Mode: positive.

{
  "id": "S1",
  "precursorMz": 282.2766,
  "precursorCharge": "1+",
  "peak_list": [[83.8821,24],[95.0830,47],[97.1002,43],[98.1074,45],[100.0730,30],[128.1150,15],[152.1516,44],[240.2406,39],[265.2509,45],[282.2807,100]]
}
Composition C18H36NO+; not identified further. This scan alone may not settle the call. Much of the strong signal is not assigned to this ion. RT = 3.0 min

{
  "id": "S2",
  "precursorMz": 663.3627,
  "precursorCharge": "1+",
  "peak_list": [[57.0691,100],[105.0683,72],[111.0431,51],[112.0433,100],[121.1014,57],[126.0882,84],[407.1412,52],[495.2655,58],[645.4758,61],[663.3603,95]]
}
Small ions: 121.1014 C9H13+, 57.0691 C4H9+. No formula scored well. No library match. RT = 3.2 min

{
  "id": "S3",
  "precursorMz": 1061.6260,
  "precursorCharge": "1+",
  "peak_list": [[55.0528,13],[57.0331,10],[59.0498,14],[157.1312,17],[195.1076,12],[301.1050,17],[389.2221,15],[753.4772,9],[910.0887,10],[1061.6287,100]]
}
Small ions: 59.0498 C3H7O+, 57.0331 C3H5O+, 55.0528 C4H7+. No formula scored well. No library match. RT = 3.0 min

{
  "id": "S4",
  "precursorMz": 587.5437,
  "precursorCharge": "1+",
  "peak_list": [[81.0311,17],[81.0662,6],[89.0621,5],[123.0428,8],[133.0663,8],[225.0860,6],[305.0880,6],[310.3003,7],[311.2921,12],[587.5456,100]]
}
Ion formula probably C36H72N2NaO2+. This ion alone may not settle the call. RT = 3.0 min

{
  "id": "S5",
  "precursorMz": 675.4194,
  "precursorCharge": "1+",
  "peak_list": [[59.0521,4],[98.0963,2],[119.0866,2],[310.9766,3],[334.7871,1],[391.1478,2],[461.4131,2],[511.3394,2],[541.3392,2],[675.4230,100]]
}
Ion formula probably C40H60NaO7+. This scan alone may not settle the call. RT = 3.2 min

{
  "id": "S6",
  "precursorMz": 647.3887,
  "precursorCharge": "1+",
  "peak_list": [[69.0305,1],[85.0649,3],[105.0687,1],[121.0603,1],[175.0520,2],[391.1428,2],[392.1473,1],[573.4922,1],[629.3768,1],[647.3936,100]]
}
Neutral losses: H2O to 629.3768. No formula scored well. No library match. RT = 3.1 min

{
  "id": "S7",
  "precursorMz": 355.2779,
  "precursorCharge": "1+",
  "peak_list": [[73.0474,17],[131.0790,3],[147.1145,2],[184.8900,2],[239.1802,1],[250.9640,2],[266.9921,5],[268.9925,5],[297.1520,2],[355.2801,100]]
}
Likely siloxane background ion. This scan alone may not settle the call. Confidence 0.93. RT = 2.7 min

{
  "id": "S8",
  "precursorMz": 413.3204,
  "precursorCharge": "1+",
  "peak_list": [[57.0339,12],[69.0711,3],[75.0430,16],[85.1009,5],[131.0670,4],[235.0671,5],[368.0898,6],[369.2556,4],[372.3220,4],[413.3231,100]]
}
Composition C24H45O5+; not identified further. This scan alone may not settle the call. Confidence 0.90. RT = 2.9 min.
Fragment ions: m/z 413.3231 C24H45O5+ precursor; m/z 85.1009 C6H13+; m/z 75.0430 C3H7O2+; m/z 69.0711 C5H9+; m/z 57.0339 C3H5O+

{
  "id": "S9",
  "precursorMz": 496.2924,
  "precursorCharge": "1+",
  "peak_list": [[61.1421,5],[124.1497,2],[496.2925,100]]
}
Ion formula probably C28H44NNaO3P+. This ion alone may not settle the call. RT = 3.0 min

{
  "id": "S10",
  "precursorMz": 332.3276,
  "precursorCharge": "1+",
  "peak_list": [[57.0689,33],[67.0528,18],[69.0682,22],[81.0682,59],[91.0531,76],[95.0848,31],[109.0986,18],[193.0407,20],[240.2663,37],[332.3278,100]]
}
Tentatively dodecyl-[(4-ethylphenyl)methyl]-dimethylazanium, CCCCCCCCCCCC[N+](C)(C)Cc1ccc(CC)cc1 or a related isomer (C23H42N, [M]+). This scan alone may not settle the call. Confidence 0.64. RT = 2.9 min.
Fragment ions: m/z 332.3278 C23H42N+ precursor; m/z 240.2663 C16H34N+ (C7H8 lost); m/z 95.0848 C7H11+; m/z 91.0531 C7H7+; m/z 81.0682 C6H9+; m/z 69.0682 C5H9+; m/z 67.0528 C5H7+; m/z 57.0689 C4H9+
Possible structures for C23H42N [M]+ (probability): 0.64 dodecyl-[(4-ethylphenyl)methyl]-dimethylazanium, CCCCCCCCCCCC[N+](C)(C)Cc1ccc(CC)cc1; 0.36 none of these

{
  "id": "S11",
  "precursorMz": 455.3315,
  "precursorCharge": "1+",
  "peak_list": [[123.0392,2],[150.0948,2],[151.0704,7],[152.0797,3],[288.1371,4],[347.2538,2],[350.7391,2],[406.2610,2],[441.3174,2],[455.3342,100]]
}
Ion formula probably C24H48NaO6+. This scan alone may not settle the call. RT = 2.9 min

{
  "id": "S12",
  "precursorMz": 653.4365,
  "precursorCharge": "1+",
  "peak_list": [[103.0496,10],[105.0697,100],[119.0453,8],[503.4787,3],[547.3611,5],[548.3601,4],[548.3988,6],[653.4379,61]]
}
Ion formula probably C40H61O7+. This ion alone may not settle the call. Confidence 0.72. RT = 3.3 min.
Fragment ions: m/z 653.4379 C40H61O7+ precursor; m/z 547.3611 C32H51O7+; m/z 105.0697 C8H9+

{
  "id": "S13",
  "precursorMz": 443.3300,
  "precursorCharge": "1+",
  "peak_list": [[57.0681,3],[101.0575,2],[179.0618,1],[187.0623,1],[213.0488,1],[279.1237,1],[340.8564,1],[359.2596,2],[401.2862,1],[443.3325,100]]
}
Likely siloxane background ion. This scan alone may not settle the call. Confidence 0.93. RT = 2.7 min

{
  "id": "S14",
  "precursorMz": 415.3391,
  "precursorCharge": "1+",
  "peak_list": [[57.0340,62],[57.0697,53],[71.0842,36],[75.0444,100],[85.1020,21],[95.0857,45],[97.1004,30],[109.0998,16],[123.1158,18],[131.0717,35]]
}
Likely formula C24H46O5 ([M+H]+, ion C24H47O5+). Confidence 0.77. RT = 2.8 min.
Fragment ions: m/z 123.1158 C9H15+; m/z 109.0998 C8H13+; m/z 97.1004 C7H13+; m/z 95.0857 C7H11+; m/z 85.1020 C6H13+; m/z 75.0444 C3H7O2+; m/z 71.0842 C5H11+; m/z 57.0697 C4H9+; m/z 57.0340 C3H5O+
Possible structures for C24H48O6 [M+H-H2O]+ (probability): 0.11 3-(2,3-Dihydroxypropoxy)-2-hydroxypropyl stearate, CCCCCCCCCCCCCCCCCC(=O)OCC(O)COCC(O)CO; 0.03 [2-(2,3-dihydroxypropoxy)-3-hydroxypropyl] octadecanoate, CCCCCCCCCCCCCCCCCC(=O)OCC(CO)OCC(O)CO; 0.86 none of these

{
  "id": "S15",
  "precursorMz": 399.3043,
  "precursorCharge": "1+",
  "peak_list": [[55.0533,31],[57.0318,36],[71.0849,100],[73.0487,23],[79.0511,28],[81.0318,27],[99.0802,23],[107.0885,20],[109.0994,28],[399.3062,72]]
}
Small ions: 71.0849 C5H11+, 57.0318 C3H5O+, 55.0533 C4H7+. No formula scored well. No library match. RT = 2.7 min

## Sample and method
Organism: Antarctic bacteria
Acquired on: Agilent QTOF
Medium: ISP4
Treatment: untreated control
Dataset: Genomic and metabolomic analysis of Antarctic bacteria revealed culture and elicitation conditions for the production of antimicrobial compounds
Keywords: Metabolome, Antarctic, Bacteria
